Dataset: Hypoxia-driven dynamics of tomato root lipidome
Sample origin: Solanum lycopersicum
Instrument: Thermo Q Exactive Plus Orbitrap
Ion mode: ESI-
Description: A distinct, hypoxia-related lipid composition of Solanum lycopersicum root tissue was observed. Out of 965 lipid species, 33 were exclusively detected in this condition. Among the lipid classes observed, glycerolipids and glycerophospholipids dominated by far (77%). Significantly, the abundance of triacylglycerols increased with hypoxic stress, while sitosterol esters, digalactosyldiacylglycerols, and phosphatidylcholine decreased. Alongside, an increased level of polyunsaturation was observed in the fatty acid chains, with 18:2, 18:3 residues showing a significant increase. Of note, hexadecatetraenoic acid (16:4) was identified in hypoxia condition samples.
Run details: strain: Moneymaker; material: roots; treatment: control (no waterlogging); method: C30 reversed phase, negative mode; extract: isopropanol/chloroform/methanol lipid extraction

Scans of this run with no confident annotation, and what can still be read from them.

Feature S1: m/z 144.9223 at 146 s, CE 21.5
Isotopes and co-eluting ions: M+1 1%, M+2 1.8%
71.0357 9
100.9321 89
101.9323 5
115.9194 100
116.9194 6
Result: Likely inorganic or metal-containing ion.

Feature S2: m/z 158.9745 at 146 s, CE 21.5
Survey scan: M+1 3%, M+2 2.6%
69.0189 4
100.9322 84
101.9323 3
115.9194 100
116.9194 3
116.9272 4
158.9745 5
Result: Likely inorganic or metal-containing ion.

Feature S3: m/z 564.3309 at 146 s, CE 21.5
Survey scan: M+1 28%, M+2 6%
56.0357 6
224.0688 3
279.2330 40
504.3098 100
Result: Ion C27H51NO9P-, likely [M+HCOO]- of C26H50NO7P; structure open. Class: Glycerophospholipids.
Annotated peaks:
- 279.2330 C18H31O2-
- 504.3098 C25H47NO7P- (C2H4O2 lost)

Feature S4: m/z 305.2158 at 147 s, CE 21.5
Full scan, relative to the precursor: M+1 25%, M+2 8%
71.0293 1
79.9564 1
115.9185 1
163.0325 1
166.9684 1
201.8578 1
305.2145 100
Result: Tentatively 1-Hexadecanesulfonic acid, CCCCCCCCCCCCCCCCS(=O)(=O)O or a related isomer (C16H34O3S, [M-H]-).

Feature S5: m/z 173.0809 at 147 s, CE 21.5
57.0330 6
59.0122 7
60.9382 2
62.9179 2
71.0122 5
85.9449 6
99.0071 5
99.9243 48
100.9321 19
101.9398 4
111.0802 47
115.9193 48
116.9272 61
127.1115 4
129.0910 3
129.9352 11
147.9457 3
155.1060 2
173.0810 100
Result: Likely inorganic or metal-containing ion.

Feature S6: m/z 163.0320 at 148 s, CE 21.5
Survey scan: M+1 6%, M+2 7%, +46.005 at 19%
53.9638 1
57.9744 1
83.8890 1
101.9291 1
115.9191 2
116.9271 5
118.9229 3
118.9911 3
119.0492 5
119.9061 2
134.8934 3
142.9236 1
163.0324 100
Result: Likely inorganic or metal-containing ion.

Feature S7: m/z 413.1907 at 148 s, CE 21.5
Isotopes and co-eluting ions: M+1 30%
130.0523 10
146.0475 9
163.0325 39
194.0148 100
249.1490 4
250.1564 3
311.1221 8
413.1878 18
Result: Ion C23H29N2O3S-, likely [M-H]- of C23H30N2O3S; structure open.
Annotated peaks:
- 194.0148 C8H6N2O2S-•
- 311.1221 C18H19N2OS- (C5H10O2 lost)
- 413.1878 precursor
Chance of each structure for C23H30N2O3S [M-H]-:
- 15% Cc1ccc2nc(S(=O)(=O)Cc3cc(C(C)(C)C)c(O)c(C(C)(C)C)c3)[nH]c2c1 (in silico)
- 85% none of these

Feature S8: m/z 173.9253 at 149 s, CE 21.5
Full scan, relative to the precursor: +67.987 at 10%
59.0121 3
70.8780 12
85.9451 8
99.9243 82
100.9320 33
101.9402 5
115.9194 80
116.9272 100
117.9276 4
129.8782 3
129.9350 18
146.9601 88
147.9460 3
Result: Likely inorganic or metal-containing ion.

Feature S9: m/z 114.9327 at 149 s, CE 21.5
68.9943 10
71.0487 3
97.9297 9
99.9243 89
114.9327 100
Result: Likely inorganic or metal-containing ion. A better scan would help confirm this.

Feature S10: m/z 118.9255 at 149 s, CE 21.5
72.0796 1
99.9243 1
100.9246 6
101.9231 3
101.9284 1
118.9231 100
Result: Likely inorganic or metal-containing ion. The spectrum may be mixed.

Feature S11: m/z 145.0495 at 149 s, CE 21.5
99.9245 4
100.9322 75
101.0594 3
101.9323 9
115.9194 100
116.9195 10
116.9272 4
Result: Likely inorganic or metal-containing ion. The spectrum may be mixed.

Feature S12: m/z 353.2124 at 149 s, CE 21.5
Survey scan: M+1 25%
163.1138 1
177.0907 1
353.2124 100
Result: Best ion formula, uncertain: C23H29O3-. A better scan would help confirm this.

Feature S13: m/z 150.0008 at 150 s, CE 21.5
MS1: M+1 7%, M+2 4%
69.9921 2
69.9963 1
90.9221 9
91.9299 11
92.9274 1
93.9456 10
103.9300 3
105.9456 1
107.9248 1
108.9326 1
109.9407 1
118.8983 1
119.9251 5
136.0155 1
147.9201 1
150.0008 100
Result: Likely inorganic or metal-containing ion.

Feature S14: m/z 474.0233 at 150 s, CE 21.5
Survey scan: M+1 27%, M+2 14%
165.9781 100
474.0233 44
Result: Likely inorganic or metal-containing ion. A better scan would help confirm this.

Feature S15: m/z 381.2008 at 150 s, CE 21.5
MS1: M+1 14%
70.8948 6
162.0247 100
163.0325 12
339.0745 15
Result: Best ion formula, uncertain: C23H29N2OS-.
Annotated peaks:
- 162.0247 C8H6N2S-•
- 163.0325 C8H7N2S-
Chance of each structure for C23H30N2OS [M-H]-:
- 15% Cc1ccc2nc(SCc3cc(C(C)(C)C)c(O)c(C(C)(C)C)c3)[nH]c2c1 (in silico)
- 85% none of these

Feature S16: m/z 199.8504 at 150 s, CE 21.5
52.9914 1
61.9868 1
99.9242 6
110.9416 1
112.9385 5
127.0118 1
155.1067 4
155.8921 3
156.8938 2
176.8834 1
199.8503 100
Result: Likely inorganic or metal-containing ion.

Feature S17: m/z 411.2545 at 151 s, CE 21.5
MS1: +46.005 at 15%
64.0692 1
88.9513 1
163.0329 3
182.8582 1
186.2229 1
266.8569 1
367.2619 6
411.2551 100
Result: Best ion formula, uncertain: C26H35O4-. A better scan would help confirm this.

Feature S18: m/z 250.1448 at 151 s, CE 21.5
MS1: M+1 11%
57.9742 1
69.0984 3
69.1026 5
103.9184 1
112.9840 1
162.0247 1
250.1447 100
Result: Likely inorganic or metal-containing ion. A better scan would help confirm this.

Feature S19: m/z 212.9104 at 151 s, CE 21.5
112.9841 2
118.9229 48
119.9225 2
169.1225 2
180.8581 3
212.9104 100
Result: Likely inorganic or metal-containing ion.
